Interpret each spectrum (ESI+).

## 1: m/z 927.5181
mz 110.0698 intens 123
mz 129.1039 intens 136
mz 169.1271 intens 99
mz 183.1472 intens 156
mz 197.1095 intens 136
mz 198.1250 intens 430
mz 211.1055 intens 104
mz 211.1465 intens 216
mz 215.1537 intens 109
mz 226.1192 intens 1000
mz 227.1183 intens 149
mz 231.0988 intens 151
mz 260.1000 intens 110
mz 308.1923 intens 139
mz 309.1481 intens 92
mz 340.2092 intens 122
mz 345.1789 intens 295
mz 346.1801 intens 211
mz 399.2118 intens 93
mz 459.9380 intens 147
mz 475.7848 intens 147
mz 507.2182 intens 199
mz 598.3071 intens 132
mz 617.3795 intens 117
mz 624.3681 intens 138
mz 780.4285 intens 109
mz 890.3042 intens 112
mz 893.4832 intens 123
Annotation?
Likely Nystatin, CC1C=CC=CCCC=CC=CC=CC=CC(OC2OC(C)C(O)C(N)C2O)CC2OC(O)(CC(O)C(O)CCC(O)CC(O)CC(O)CC(=O)OC(C)C(C)C1O)CC(O)C2C(=O)O or a close isomer (C47H75NO17, [M+H]+). What was isolated is the M+1 isotope of that ion. (p = 0.75). tR 296 s.

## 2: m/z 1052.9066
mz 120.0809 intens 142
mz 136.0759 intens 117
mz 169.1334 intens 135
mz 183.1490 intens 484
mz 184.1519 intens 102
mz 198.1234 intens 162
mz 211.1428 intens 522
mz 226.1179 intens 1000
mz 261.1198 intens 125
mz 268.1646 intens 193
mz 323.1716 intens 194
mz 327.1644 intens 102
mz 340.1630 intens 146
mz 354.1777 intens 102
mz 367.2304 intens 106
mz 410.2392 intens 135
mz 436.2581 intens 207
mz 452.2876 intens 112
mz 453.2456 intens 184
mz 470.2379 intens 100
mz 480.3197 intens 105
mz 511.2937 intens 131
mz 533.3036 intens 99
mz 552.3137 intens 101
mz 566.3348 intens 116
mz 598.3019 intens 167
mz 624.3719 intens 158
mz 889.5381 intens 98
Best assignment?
Fragments with one fitting formula: 136.0759 C8H10NO+, 120.0809 C8H10N+. No confident formula. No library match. tR 301 s.

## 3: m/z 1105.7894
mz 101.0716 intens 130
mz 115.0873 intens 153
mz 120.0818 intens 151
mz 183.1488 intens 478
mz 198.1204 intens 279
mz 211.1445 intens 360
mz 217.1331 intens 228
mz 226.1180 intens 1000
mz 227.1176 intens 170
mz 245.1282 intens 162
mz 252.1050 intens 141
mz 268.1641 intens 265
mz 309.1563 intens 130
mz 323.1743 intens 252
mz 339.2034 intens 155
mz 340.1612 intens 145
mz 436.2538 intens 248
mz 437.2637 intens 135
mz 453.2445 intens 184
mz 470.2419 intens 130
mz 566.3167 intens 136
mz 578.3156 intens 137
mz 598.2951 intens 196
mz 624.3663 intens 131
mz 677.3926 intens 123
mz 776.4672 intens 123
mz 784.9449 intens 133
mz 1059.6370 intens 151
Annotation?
Fragments with one fitting formula: 115.0873 C5H11N2O+, 101.0716 C4H9N2O+. No confident formula. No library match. tR 302 s.

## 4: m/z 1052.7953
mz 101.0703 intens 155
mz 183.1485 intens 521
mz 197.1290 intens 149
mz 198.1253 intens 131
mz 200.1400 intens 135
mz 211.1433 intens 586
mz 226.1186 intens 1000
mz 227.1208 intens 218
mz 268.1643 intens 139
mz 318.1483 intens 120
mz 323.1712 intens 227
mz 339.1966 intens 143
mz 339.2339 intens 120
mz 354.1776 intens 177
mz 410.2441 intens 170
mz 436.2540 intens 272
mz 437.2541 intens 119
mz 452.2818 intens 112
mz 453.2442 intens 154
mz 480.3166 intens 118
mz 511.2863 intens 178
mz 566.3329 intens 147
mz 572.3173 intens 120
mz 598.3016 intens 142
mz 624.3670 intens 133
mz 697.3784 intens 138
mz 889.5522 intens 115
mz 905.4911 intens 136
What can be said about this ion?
Fragments with one fitting formula: 101.0703 C4H9N2O+. No confident formula. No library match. tR 304 s.

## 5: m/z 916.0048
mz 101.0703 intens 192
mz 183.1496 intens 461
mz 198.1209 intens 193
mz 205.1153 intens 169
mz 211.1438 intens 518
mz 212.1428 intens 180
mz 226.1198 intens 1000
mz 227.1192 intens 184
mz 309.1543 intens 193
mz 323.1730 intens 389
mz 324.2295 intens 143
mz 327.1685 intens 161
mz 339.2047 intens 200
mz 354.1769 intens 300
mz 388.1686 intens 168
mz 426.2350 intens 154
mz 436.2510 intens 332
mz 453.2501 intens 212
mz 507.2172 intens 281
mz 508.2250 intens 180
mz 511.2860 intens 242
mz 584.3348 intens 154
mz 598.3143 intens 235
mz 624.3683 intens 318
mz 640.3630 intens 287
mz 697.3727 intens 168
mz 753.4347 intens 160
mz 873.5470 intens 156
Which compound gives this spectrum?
Fragments with one fitting formula: 101.0703 C4H9N2O+. No confident formula. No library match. tR 313 s.

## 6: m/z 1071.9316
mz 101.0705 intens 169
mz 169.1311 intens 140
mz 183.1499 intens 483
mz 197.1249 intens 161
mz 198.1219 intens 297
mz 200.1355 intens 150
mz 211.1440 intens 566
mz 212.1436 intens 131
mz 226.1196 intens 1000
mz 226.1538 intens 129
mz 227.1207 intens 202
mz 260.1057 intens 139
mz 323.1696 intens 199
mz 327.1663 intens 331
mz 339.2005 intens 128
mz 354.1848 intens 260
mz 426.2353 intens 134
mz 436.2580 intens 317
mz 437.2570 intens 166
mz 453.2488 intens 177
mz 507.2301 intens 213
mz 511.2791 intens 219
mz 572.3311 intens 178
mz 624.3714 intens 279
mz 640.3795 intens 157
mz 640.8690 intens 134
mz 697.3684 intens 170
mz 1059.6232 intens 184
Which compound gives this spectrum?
Fragments with one fitting formula: 101.0705 C4H9N2O+. No confident formula. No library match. tR 321 s.

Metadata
Organism: Homo sapiens
MS platform: maXis
Run details: clinical group: healthy; extract: methanol-water (4:1); material: breast milk; method: positive ESI, C18 RP-UPLC, maXis Impact, 5 uL injection
Accession: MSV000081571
